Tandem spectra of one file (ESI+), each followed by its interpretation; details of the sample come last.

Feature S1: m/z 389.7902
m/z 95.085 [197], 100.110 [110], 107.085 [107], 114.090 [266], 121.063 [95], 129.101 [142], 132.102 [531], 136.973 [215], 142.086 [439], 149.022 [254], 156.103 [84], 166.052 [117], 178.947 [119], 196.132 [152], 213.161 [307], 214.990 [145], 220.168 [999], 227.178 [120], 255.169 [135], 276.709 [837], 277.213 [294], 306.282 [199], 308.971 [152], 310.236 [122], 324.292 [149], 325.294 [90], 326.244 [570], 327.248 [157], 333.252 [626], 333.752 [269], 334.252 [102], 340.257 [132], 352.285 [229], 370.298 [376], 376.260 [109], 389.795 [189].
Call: Low-mass fragments fit 100.110 C6H14N+. No formula scored well. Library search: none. tR 9.1 min.

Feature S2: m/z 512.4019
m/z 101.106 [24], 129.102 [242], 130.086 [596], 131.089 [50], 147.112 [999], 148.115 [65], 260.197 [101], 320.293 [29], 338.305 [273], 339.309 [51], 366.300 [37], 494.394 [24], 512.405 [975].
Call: C28H54N3O5+; most likely C28H53N3O5 as [M+H]+. No structure assigned. tR 9.1 min.
Fragment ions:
- 130.086 = C6H12NO2+
- 147.112 = C6H15N2O2+
- 338.305 = C21H40NO2+
- 512.405 = C28H54N3O5+ (precursor)

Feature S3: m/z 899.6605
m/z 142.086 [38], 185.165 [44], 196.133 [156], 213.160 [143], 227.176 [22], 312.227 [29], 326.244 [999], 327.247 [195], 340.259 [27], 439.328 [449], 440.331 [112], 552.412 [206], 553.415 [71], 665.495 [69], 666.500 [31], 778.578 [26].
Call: [M+H]+ of C49H86N8O7; a weak lead is CNC(C(=O)NC(C(=O)N(C)C(C(=O)N(C)C(C(=O)N(C)C(C(=O)N(C)C(C(=O)N(C)C(C(=O)NCCc1ccccc1)C(C)C)C(C)C)C(C)C)C(C)C)C(C)C)C(C)C)C(C)C or something close to it. tR 9.1 min.
Structure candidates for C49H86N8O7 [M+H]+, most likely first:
- CNC(C(=O)NC(C(=O)N(C)C(C(=O)N(C)C(C(=O)N(C)C(C(=O)N(C)C(C(=O)N(C)C(C(=O)NCCc1ccccc1)C(C)C)C(C)C)C(C)C)C(C)C)C(C)C)C(C)C)C(C)C (64%)
- something else (36%)
Fragment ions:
- 185.165 = C10H21N2O+
- 196.133 = C11H18NO2+
- 213.160 = C11H21N2O2+

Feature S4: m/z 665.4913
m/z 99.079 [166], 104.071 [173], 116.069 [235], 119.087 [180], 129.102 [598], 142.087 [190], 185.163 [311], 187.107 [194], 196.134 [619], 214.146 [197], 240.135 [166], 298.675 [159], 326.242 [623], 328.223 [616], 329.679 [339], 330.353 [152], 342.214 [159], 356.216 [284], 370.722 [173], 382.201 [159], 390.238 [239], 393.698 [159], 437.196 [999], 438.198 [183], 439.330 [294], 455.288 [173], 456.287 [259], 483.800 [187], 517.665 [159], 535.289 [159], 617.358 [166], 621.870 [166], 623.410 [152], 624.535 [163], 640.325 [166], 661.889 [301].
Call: Low-mass fragments fit 116.069 C5H10NO2+, 104.071 C4H10NO2+. No formula scored well. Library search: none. tR 9.1 min.

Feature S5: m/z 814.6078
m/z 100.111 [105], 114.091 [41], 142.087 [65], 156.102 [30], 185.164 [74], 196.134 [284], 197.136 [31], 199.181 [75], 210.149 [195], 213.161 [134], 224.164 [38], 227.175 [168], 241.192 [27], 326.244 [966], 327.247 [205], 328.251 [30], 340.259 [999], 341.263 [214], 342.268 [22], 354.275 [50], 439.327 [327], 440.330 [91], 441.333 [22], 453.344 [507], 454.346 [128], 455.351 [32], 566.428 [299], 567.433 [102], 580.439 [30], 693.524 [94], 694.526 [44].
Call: Best ion formula, uncertain: C45H80N7O6+. tR 9.2 min.
Fragment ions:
- 100.111 = C6H14N+
- 114.091 = C6H12NO+
- 142.087 = C7H12NO2+
- 185.164 = C10H21N2O+
- 196.134 = C11H18NO2+
- 199.181 = C11H23N2O+
- 210.149 = C12H20NO2+
- 227.175 = C12H23N2O2+

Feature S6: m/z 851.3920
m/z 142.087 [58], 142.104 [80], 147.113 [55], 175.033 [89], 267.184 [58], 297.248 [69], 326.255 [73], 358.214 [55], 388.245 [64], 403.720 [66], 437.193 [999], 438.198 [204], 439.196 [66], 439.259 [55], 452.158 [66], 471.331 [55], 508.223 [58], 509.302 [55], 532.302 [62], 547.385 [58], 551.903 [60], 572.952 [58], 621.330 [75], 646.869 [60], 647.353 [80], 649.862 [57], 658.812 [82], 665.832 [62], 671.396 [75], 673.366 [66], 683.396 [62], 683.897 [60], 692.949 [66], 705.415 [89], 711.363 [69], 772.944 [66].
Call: Best ion formula, uncertain: C48H60NaO12+. A better scan would help confirm this. tR 9.3 min.

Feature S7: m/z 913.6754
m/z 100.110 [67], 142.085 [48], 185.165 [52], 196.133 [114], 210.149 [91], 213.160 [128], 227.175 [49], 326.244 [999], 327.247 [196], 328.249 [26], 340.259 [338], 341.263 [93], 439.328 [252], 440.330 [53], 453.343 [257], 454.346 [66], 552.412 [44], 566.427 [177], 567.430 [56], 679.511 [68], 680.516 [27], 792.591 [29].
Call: C50H89N8O7+; most likely C50H88N8O7 as [M+H]+. No structure assigned. A better scan would help confirm this. tR 9.3 min.
Structure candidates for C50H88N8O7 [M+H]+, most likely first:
- CC(C)C(NC(=O)C(C(C)C)N(C)C)C(=O)N(C)C(C(=O)N(C)C(C(=O)N(C)C(C(=O)N(C)C(C(=O)N(C)C(C(=O)NCCc1ccccc1)C(C)C)C(C)C)C(C)C)C(C)C)C(C)C (in silico) (10%)
- CNC(CC(C)C)C(=O)N(C)C(C(=O)NC(C(=O)N(C)C(C(=O)N(C)C(C(=O)N(C)C(C(=O)N(C)C(C(=O)NCCc1ccccc1)C(C)C)C(C)C)C(C)C)C(C)C)C(C)C)C(C)C (5%)
- something else (85%)
Fragment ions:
- 100.110 = C6H14N+
- 142.085 = C7H12NO2+
- 185.165 = C10H21N2O+
- 196.133 = C11H18NO2+
- 210.149 = C12H20NO2+
- 213.160 = C11H21N2O2+

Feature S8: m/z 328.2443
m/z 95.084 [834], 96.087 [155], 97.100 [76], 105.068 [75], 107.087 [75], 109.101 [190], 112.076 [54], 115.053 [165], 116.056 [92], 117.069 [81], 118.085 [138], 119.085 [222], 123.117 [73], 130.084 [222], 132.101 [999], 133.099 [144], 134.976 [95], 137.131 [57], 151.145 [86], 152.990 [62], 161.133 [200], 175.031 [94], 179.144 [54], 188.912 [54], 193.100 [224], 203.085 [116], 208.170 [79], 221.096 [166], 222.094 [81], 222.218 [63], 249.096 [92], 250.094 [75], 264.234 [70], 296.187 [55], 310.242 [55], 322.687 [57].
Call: Best ion formula, uncertain: C18H34NO4+. A better scan would help confirm this. tR 9.3 min.
Fragment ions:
- 95.084 = C7H11+
- 97.100 = C7H13+
- 105.068 = C8H9+
- 109.101 = C8H13+
- 112.076 = C6H10NO+
- 115.053 = C9H7+
- 117.069 = C9H9+
- 118.085 = C5H12NO2+
- 119.085 = C9H11+
- 123.117 = C9H15+
- 130.084 = C6H12NO2+
- 132.101 = C6H14NO2+
- 133.099 = C10H13+
- 137.131 = C10H17+
- 151.145 = C11H19+
- 161.133 = C12H17+
- 208.170 = C13H22NO+
- 222.218 = C15H28N+
- 264.234 = C17H30NO+

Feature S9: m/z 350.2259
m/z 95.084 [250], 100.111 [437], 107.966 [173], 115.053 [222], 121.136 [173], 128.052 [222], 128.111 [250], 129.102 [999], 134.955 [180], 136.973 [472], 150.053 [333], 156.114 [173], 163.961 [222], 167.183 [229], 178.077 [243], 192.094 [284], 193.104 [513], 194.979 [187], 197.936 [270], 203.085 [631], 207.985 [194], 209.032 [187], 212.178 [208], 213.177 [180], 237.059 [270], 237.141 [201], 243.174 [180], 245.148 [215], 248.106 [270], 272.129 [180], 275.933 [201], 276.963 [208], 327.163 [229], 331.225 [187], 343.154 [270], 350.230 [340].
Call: Best ion formula, uncertain: C18H33NNaO4+. Another ion of the same compound would help confirm this. Much of the strong signal is not assigned to this ion. tR 9.3 min.

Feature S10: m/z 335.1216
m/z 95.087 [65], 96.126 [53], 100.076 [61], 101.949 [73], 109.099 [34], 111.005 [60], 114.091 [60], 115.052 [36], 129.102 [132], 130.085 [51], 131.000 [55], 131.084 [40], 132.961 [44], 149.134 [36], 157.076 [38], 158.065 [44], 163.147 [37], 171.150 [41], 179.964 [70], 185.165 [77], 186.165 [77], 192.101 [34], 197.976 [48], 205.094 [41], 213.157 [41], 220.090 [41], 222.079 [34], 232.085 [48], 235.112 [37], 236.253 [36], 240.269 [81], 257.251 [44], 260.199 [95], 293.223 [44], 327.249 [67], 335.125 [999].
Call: C16H19N2O6+; most likely C16H18N2O6 as [M+H]+. No structure assigned. tR 9.4 min.

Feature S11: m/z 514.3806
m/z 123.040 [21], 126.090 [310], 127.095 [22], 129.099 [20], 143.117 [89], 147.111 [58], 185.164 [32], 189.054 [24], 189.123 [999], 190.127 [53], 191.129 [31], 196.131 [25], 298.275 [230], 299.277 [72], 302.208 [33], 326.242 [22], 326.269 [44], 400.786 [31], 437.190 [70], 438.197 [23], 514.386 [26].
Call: Formula candidates: C27H52N3O6+ (79% of fragment height). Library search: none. tR 9.4 min.

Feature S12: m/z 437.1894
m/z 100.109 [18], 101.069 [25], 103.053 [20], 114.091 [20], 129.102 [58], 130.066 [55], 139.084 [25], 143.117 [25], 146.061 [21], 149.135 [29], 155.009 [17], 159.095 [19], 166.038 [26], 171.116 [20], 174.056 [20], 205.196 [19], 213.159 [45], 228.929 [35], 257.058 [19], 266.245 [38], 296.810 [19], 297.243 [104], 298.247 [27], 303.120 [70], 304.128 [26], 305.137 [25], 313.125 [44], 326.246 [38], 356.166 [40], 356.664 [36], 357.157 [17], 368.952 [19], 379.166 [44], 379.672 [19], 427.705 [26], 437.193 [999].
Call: Low-mass fragments fit 101.069 C4H9N2O+. No formula scored well. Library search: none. tR 9.4 min.

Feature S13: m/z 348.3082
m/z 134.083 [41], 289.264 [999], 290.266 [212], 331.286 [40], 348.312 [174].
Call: No formula scored well. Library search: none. tR 9.5 min.

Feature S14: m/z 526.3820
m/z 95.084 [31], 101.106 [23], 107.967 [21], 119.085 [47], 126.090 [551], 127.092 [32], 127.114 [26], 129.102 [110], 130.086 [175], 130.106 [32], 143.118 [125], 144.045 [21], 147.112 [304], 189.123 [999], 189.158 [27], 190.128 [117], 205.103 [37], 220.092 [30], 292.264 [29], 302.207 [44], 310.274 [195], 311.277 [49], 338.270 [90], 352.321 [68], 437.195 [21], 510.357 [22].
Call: Best ion formula, uncertain: C28H52N3O6+. tR 9.5 min.
Fragment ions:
- 119.085 = C9H11+
- 126.090 = C7H12NO+
- 130.086 = C6H12NO2+
- 143.118 = C7H15N2O+
- 147.112 = C6H15N2O2+
- 189.123 = C8H17N2O3+
- 302.207 = C14H28N3O4+
- 310.274 = C19H36NO2+
- 338.270 = C20H36NO3+
- 352.321 = C22H42NO2+

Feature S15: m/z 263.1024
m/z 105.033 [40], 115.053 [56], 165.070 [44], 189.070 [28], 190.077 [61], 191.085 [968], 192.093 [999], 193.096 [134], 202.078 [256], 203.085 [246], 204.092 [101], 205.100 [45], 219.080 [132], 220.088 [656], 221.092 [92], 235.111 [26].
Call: Formula candidates: C18H15O2+ (89% of fragment height). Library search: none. tR 9.5 min.

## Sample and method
Sample origin: Photorhabdus or Xenorhabdus
MS platform: impact
Preparation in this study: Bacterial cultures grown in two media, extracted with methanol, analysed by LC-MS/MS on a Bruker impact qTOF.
Material: bacterial culture extract
Method: Bruker impact qTOF LC-MS/MS
Extract: methanol
Project: PhotoXeno Thai screen
Keywords: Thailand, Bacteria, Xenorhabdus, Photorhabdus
